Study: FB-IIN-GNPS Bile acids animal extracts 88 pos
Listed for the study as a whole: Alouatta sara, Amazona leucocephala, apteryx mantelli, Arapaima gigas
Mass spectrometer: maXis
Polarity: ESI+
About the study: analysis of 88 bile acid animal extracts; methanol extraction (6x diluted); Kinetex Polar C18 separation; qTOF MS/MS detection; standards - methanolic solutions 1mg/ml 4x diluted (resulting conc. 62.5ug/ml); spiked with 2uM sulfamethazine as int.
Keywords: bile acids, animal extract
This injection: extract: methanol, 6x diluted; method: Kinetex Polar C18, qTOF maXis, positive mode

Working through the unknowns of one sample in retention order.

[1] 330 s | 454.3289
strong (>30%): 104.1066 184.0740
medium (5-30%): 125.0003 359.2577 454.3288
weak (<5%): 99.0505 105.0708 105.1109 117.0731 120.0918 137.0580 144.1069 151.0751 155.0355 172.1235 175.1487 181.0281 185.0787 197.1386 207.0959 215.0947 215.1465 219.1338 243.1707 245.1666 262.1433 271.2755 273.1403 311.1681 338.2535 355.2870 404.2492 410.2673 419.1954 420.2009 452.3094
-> Probably LPC O-14:0, C22H48NO6P, as [M+H]+. (p = 0.75).
Fragment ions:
  104.1066 C5H14NO+
  125.0003 C2H6O4P+
  184.0740 C5H15NO4P+
  454.3288 precursor

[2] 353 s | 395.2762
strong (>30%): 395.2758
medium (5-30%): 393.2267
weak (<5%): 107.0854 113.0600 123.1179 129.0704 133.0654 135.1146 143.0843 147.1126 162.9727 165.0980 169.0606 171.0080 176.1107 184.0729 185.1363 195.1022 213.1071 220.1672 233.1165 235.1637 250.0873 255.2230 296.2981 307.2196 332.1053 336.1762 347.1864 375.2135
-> Fragments with one fitting formula: 147.1126 C6H15N2O2+, 129.0704 C10H9+, 113.0600 C6H9O2+, 107.0854 C8H11+.

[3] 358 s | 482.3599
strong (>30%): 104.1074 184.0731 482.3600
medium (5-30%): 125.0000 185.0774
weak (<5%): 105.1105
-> Probably LPC O-16:0, C24H52NO6P, as [M+H]+. (p = 0.89).
Fragment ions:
  104.1074 C5H14NO+
  125.0000 C2H6O4P+
  184.0731 C5H15NO4P+
  482.3600 precursor

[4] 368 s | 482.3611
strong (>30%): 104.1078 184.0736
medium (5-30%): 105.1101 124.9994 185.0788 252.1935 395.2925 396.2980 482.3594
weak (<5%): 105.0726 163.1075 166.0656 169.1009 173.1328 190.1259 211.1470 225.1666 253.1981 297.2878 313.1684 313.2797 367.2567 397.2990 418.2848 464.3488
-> Probably LPC O-16:0, C24H52NO6P, as [M+H]+. (p = 0.72).
Fragment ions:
  104.1078 C5H14NO+
  124.9994 C2H6O4P+
  184.0736 C5H15NO4P+
  395.2925 C20H44O5P+ loss of C4H9NO
  482.3594 precursor

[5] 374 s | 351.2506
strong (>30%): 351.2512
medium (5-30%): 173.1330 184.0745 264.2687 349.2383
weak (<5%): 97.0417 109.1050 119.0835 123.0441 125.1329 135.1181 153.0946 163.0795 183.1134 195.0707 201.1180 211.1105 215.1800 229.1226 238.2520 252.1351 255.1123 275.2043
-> Fragments with one fitting formula: 125.1329 C9H17+, 123.0441 C7H7O2+.

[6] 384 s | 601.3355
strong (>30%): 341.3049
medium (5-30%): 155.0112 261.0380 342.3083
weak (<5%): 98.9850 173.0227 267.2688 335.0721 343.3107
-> Probably LPI 18:0, C27H53O12P, as [M+H]+. (p = 0.78).
Fragment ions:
  98.9850 H4O4P+
  155.0112 C3H8O5P+
  341.3049 C21H41O3+

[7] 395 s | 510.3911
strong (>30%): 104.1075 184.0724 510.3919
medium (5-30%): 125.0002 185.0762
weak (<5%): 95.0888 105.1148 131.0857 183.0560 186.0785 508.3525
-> Probably LPC O-18:0, C26H56NO6P, as [M+H]+. (p = 0.75).
Fragment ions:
  104.1075 C5H14NO+
  125.0002 C2H6O4P+
  184.0724 C5H15NO4P+
  510.3919 precursor

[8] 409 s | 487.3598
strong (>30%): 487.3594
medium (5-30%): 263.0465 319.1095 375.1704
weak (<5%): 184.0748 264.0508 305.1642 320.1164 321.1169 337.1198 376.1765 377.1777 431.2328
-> Best ion formula, uncertain: C25H52NaO7+. This ion alone may not settle the call.

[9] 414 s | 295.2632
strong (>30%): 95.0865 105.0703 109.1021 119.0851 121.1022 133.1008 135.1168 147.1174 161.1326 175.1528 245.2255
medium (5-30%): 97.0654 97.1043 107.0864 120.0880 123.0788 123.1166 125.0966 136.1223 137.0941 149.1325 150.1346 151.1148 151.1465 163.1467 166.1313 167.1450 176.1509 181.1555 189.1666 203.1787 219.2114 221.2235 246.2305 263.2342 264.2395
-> Ion C19H35O2+, likely [M+H]+ of C19H34O2; structure open. A better scan would help confirm this. (p = 0.78).
Fragment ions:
  95.0865 C7H11+
  97.0654 C6H9O+
  105.0703 C8H9+
  107.0864 C8H11+
  109.1021 C8H13+
  119.0851 C9H11+
  121.1022 C9H13+
  123.1166 C9H15+
  125.0966 C8H13O+
  133.1008 C10H13+
  135.1168 C10H15+
  147.1174 C11H15+
  149.1325 C11H17+
  161.1326 C12H17+
  219.2114 C16H27+ loss of C3H8O2
  245.2255 C18H29+ loss of CH6O2

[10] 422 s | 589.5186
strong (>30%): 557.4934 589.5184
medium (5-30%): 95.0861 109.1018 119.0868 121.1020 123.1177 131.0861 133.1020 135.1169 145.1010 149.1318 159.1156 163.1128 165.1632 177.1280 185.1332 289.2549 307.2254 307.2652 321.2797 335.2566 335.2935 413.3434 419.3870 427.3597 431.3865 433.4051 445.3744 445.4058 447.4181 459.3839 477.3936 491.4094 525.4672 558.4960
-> Best ion formula, uncertain: C38H69O4+. (p = 0.80).
Fragment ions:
  95.0861 C7H11+
  109.1018 C8H13+
  121.1020 C9H13+
  123.1177 C9H15+
  131.0861 C10H11+
  133.1020 C10H13+
  135.1169 C10H15+
  145.1010 C11H13+
  149.1318 C11H17+
  165.1632 C12H21+
  177.1280 C12H17O+
  185.1332 C14H17+
  321.2797 C21H37O2+
  335.2935 C22H39O2+
  419.3870 C28H51O2+
  433.4051 C29H53O2+
  447.4181 C30H55O2+
  459.3839 C30H51O3+
  477.3936 C30H53O4+
  491.4094 C31H55O4+ loss of C7H14
  525.4672 C36H61O2+ loss of C2H8O2
  557.4934 C37H65O3+ loss of CH4O
  589.5184 precursor

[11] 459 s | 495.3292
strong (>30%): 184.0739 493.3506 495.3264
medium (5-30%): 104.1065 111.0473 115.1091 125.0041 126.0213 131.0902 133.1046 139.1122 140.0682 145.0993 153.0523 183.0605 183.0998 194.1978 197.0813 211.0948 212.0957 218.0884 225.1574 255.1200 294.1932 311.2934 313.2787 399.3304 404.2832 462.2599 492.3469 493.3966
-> Fragments with one fitting formula: 139.1122 C9H15O+, 104.1065 C5H14NO+. Possible markers: 104.1065 (choline).

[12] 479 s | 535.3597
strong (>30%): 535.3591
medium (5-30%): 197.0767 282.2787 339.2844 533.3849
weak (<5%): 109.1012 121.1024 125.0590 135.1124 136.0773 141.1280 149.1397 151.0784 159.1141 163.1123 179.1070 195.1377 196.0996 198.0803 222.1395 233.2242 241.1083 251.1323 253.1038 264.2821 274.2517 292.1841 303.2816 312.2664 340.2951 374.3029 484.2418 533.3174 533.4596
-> Fragments with one fitting formula: 163.1123 C11H15O+, 149.1397 C5H17N4O+, 141.1280 C9H17O+, 135.1124 C5H15N2O2+, 109.1012 C8H13+.

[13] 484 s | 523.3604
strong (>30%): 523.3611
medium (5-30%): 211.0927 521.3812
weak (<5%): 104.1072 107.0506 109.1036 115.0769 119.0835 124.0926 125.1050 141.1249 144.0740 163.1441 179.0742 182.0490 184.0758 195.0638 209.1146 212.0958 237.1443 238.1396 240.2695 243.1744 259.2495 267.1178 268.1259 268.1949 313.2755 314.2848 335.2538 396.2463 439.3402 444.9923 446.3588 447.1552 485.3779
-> Fragments with one fitting formula: 163.1441 C7H19N2O2+, 104.1072 C5H14NO+.

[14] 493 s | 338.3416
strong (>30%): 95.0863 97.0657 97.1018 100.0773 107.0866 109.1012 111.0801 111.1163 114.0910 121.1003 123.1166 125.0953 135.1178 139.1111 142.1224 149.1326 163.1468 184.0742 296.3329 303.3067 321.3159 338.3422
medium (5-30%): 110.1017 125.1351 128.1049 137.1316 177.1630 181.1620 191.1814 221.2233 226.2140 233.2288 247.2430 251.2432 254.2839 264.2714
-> Neutral losses: NH3 to 321.3159. Fragments with one fitting formula: 142.1224 C8H16NO+, 123.1166 C9H15+, 114.0910 C6H12NO+, 111.1163 C8H15+, 111.0801 C7H11O+, 109.1012 C8H13+, 97.1018 C7H13+.

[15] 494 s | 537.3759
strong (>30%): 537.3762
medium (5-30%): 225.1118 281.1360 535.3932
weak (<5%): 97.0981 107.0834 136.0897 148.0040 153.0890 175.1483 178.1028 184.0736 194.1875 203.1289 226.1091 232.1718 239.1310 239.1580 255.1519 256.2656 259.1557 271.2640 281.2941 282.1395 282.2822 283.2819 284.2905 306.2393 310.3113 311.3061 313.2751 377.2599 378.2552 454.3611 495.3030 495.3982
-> Best ion formula, uncertain: C29H54NaO7+.

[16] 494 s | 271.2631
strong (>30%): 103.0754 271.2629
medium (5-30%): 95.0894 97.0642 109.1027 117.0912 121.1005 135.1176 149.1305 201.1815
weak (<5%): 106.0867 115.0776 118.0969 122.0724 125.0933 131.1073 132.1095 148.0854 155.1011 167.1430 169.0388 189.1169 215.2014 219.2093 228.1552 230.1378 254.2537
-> Tentatively Methyl hexadecanoate, CCCCCCCCCCCCCCCC(=O)OC or a related isomer (C17H34O2, [M+H]+). A better scan would help confirm this. (p = 0.54).
Fragment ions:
  97.0642 C6H9O+
  103.0754 C5H11O2+
  117.0912 C6H13O2+
  121.1005 C9H13+
  131.1073 C7H15O2+
  135.1176 C10H15+
  215.2014 C13H27O2+ loss of C4H8
  271.2629 precursor
Chance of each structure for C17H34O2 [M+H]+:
  54% Methyl hexadecanoate, CCCCCCCCCCCCCCCC(=O)OC
  46% not listed
